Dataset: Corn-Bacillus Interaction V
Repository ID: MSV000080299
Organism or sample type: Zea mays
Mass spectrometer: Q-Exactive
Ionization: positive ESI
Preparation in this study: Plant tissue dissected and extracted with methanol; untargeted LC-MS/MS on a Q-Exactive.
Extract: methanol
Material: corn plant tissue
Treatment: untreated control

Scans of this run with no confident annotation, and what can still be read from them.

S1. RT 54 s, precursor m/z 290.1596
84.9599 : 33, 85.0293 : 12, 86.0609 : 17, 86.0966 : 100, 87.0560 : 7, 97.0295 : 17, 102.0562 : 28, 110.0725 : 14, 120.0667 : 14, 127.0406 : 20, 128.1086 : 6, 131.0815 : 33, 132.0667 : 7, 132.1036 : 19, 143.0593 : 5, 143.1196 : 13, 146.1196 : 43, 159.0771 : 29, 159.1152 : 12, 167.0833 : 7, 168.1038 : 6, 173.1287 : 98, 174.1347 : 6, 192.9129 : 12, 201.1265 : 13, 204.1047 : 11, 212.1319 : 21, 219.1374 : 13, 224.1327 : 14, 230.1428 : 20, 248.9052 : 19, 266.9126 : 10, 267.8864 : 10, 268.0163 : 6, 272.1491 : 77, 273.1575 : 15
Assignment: Best ion formula, uncertain: C13H24NO6+. Another ion of the same compound would help confirm this. Some main peaks are unassigned, so the spectrum may be mixed.

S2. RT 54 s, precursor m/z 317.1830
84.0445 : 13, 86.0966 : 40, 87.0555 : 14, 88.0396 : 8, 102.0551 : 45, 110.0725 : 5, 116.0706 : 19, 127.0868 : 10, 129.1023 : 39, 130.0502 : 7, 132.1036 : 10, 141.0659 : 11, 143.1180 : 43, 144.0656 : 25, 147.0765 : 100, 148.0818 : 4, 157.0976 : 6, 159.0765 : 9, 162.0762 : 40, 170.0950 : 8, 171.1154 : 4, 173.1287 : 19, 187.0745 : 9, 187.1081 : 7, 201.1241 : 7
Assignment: Low-mass fragments fit 159.0765 C6H11N2O3+, 147.0765 C5H11N2O3+, 144.0656 C6H10NO3+, 141.0659 C6H9N2O2+, 130.0502 C5H8NO3+, 127.0868 C6H11N2O+, 116.0706 C5H10NO2+, 102.0551 C4H8NO2+, 88.0396 C3H6NO2+, 87.0555 C3H7N2O+, 86.0966 C5H12N+, 84.0445 C4H6NO+. Often a marker: 86.0966 (leucine or isoleucine immonium); isomers are possible. Formula candidates: C13H25N4O5+ (93% of fragment height).

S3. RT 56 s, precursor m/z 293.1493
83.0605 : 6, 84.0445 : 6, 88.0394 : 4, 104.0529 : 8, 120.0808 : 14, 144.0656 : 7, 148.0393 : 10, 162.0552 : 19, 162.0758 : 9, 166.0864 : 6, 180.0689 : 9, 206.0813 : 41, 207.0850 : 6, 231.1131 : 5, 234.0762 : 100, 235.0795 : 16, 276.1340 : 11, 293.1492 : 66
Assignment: Best ion formula, uncertain: C15H21N2O4+.
Peak formulas, by exact mass: 83.0605 = C4H7N2+; 84.0445 = C4H6NO+; 88.0394 = C3H6NO2+; 120.0808 = C8H10N+ (loss of C7H11NO4); 144.0656 = C6H10NO3+ (loss of C9H11NO); 148.0393 = C8H6NO2+ (loss of C7H15NO2); 162.0552 = C9H8NO2+ (loss of C6H13NO2); 162.0758 = C6H12NO4+ (loss of C9H9N); 166.0864 = C9H12NO2+ (loss of C6H9NO2); 206.0813 = C11H12NO3+ (loss of C4H9NO); 231.1131 = C13H15N2O2+ (loss of C2H6O2); 234.0762 = C12H12NO4+ (loss of C3H9N); 293.1492 = C15H21N2O4+ precursor

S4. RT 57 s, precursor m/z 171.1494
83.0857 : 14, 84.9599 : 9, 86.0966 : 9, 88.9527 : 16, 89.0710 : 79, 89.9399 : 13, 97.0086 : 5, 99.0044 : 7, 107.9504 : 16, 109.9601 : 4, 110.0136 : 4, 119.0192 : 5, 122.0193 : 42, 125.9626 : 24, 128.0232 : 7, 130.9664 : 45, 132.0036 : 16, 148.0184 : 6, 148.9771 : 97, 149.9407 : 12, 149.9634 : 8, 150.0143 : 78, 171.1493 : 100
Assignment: Best ion formula, uncertain: C9H19N2O+. This scan alone may not settle the call. Some main peaks are unassigned, so the spectrum may be mixed.

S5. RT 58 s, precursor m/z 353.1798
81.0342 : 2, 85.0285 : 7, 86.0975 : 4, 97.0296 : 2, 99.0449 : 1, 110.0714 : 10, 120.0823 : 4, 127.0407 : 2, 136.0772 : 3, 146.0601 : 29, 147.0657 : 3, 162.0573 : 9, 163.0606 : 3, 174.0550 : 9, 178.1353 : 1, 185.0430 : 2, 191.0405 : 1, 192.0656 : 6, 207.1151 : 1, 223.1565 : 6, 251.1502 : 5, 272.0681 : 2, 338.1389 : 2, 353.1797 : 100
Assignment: C14H26N4NaO5+; most likely C14H26N4O5 as [M+Na]+. No structure assigned. Another ion of the same compound would help confirm this.
Peak formulas, by exact mass: 81.0342 = C5H5O+; 85.0285 = C4H5O2+; 99.0449 = C5H7O2+; 110.0714 = C5H8N3+; 146.0601 = C9H8NO+; 174.0550 = C10H8NO2+ (loss of C4H18N3NaO3); 191.0405 = C4H7N4O5+ (loss of C10H19Na); 192.0656 = C10H10NO3+ (loss of C4H16N3NaO2); 251.1502 = C12H19N4O2+ (loss of C2H7NaO3); 353.1797 = C14H26N4NaO5+ precursor

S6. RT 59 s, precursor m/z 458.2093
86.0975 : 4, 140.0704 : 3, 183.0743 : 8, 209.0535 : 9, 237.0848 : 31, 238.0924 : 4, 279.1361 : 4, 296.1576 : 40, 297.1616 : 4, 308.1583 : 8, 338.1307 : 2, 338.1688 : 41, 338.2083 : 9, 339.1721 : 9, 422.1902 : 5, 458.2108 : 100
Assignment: Losses from the precursor: 2 H2O to 422.1902, C6H10O5 to 296.1576.

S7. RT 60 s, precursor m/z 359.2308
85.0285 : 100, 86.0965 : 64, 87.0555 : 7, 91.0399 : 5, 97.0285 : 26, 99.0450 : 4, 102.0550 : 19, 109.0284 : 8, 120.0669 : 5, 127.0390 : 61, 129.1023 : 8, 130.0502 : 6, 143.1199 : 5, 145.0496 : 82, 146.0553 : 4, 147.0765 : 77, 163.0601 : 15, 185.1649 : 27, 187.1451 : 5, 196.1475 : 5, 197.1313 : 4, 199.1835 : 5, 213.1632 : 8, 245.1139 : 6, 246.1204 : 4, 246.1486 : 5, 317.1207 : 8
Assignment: Low-mass fragments fit 147.0765 C5H11N2O3+, 130.0502 C5H8NO3+, 102.0550 C4H8NO2+, 87.0555 C3H7N2O+, 86.0965 C5H12N+, 85.0285 C4H5O2+. Often a marker: 86.0965 (leucine or isoleucine immonium); isomers are possible.

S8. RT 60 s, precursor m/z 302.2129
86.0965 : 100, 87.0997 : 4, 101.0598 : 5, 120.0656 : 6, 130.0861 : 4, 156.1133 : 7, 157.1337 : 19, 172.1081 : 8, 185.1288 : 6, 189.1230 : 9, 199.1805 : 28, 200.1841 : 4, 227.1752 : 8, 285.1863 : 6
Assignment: Low-mass fragments fit 86.0965 C5H12N+. Often a marker: 86.0965 (leucine or isoleucine immonium); isomers are possible. Formula candidates: C19H28NO2+ (36% of fragment height).
